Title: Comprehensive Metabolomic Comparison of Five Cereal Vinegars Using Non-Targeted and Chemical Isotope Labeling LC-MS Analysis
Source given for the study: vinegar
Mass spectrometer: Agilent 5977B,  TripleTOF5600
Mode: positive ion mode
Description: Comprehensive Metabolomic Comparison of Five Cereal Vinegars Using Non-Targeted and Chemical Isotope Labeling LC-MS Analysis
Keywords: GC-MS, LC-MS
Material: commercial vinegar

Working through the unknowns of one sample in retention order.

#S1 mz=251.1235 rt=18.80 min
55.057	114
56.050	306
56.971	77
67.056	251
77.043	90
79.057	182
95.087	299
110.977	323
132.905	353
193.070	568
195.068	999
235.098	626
Fragments with one fitting formula: 95.087 C7H11+, 56.050 C3H6N+. No confident formula. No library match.

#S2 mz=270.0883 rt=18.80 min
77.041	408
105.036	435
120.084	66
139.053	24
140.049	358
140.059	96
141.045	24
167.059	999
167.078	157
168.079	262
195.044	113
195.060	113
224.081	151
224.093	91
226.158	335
Candidate ion formulas, none certain: C11H13FN3O4+ 0.24. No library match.

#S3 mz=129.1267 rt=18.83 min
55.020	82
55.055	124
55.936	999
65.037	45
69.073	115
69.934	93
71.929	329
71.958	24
Ion C8H17O+, likely [M+H]+ of C8H16O; structure open. Some main peaks are unassigned, so the spectrum may be mixed.

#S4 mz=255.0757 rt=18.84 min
72.096	27
79.058	28
95.085	55
126.042	63
127.054	220 = C10H7+
128.050	144 = C9H6N+
153.050	89
154.067	370
164.054	41
177.109	42
179.054	32
181.076	956 = C12H9N2+ (C2H2O3 lost)
182.058	65
209.068	999
227.076	108
227.090	60
237.048	37
237.067	178 = C14H9N2O2+ (H2O lost)
Ion formula probably C14H11N2O3+. This spectrum alone may not be enough to confirm it.
Structure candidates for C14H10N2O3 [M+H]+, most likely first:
  0.09 9H-Pyrido(3,4-b)indole-3-carboxylic acid, 1-acetyl-, CC(=O)c1nc(C(=O)O)cc2c1[nH]c1ccccc12
  0.03 O=C(O)c1cc2c([nH]c3ccccc32)c(C=CO)n1 (in silico)
  0.88 not listed

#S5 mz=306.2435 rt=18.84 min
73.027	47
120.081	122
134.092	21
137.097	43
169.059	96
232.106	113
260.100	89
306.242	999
Fragments with one fitting formula: 137.097 C9H13O+, 120.081 C8H10N+. Possible markers: 120.081 (phenylalanine immonium). No confident formula. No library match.

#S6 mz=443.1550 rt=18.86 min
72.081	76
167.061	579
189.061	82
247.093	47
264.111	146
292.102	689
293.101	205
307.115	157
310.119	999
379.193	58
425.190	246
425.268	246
Fragments with one fitting formula: 72.081 C4H10N+. Candidate ion formulas, none certain: C21H23N4O7+ 0.13. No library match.

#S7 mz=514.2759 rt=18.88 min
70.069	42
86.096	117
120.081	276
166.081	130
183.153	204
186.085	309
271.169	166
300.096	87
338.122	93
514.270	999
Fragments with one fitting formula: 120.081 C8H10N+, 86.096 C5H12N+. Possible markers: 120.081 (phenylalanine immonium), 86.096 (leucine or isoleucine immonium). No confident formula. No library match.

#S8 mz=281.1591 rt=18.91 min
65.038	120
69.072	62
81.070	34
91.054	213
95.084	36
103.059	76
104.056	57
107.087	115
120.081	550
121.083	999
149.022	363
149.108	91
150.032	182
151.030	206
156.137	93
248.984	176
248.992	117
Fragments with one fitting formula: 120.081 C8H10N+, 65.038 C5H5+. Possible markers: 120.081 (phenylalanine immonium). No confident formula. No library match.

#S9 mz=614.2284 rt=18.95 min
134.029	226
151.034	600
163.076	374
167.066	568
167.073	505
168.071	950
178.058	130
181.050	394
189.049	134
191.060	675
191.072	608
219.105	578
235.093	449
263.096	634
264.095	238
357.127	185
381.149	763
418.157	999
Ion formula probably C32H37O12+. What was isolated is the M+1 isotope of that ion.

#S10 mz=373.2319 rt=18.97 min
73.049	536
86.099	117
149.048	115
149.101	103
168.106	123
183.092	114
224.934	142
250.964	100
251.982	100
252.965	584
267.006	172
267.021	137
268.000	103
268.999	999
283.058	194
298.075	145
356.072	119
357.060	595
No confident formula. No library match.

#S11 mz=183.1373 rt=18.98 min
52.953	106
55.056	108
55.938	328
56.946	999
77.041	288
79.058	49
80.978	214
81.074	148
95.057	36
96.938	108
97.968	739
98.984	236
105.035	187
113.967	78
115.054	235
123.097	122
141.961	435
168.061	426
Ion formula probably C11H19O2+. This spectrum alone may not be enough to confirm it. Some main peaks are unassigned, so the spectrum may be mixed.

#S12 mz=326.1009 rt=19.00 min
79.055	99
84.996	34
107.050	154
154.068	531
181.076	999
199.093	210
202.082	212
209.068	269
Fragments with one fitting formula: 107.050 C7H7O+, 79.055 C6H7+. Candidate ion formulas, none certain: C10H20N3O7S+ 0.14. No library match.

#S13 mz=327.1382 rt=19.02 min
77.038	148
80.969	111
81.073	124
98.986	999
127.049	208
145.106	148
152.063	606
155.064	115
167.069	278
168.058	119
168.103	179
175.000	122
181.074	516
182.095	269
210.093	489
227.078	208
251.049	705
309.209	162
Fragments with one fitting formula: 77.038 C6H5+. No confident formula. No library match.

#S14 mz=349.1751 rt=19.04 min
84.961	55
86.100	329
91.060	536
103.054	240 = C8H7+
105.074	243
120.081	999 = C8H10N+
156.102	148 = C8H14NO2+
166.084	496
236.106	273 = C16H14NO+
Ion formula probably C18H25N2O5+. Class: Carboxylic acids and derivatives.

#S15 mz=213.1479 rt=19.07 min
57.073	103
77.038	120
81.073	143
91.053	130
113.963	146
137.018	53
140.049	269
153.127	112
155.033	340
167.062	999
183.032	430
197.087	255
Ion formula probably C12H21O3+. This ion alone may not settle the call. Some main peaks are unassigned, so the spectrum may be mixed.

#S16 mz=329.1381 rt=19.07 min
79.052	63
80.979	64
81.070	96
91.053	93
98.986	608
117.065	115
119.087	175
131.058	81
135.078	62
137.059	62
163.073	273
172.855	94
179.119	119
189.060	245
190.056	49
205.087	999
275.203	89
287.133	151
Fragments with one fitting formula: 119.087 C9H11+, 81.070 C6H9+. No confident formula. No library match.

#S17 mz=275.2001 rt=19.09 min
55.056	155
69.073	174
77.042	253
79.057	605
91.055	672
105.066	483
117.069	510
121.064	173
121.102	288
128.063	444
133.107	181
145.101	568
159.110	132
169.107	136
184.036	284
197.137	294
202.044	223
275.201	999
Ion C18H27O2+, likely [M+H]+ of C18H26O2; structure open.

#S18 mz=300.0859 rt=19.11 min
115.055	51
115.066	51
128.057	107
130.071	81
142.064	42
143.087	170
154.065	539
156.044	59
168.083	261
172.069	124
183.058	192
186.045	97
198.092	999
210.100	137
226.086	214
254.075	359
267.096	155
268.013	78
Neutral losses: C2H2O3 to 226.086. Fragments with one fitting formula: 143.087 C11H11+, 115.055 C9H7+. No confident formula. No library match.

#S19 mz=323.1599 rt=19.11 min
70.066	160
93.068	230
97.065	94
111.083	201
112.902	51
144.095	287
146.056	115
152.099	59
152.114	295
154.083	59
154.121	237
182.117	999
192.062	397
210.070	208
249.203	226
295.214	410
Fragments with one fitting formula: 97.065 C6H9O+, 70.066 C4H8N+. Possible markers: 70.066 (proline immonium). No confident formula. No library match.

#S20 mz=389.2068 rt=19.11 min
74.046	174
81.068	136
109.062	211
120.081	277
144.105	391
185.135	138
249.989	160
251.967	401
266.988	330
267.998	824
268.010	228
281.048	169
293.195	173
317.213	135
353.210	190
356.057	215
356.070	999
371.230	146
Fragments with one fitting formula: 120.081 C8H10N+. Possible markers: 120.081 (phenylalanine immonium). No confident formula. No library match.

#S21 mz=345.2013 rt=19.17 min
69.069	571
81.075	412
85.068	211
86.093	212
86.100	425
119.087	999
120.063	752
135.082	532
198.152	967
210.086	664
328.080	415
Fragments with one fitting formula: 119.087 C9H11+, 69.069 C5H9+. No confident formula. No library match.

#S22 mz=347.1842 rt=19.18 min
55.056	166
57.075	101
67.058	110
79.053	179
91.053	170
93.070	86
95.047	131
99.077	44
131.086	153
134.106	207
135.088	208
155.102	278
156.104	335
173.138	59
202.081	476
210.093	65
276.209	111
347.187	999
The ion is C20H27O5+.

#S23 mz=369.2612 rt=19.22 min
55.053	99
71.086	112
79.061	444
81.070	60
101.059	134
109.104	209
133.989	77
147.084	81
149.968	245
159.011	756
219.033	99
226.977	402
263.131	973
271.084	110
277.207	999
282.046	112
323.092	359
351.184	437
Fragments with one fitting formula: 81.070 C6H9+, 71.086 C5H11+, 55.053 C4H7+. No confident formula. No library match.

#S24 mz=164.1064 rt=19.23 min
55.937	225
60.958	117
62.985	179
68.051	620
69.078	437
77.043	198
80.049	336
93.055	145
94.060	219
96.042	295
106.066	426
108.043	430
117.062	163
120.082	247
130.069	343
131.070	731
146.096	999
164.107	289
The ion is C10H14NO+. Possibly formed in the source. Some main peaks are unassigned, so the spectrum may be mixed.

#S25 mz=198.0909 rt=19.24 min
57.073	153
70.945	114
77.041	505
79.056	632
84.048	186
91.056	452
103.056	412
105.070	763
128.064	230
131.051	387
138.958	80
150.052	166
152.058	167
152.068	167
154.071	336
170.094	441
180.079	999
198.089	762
Neutral losses: C2H8NO4P to 57.073. Fragments with one fitting formula: 105.070 C8H9+. No confident formula. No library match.
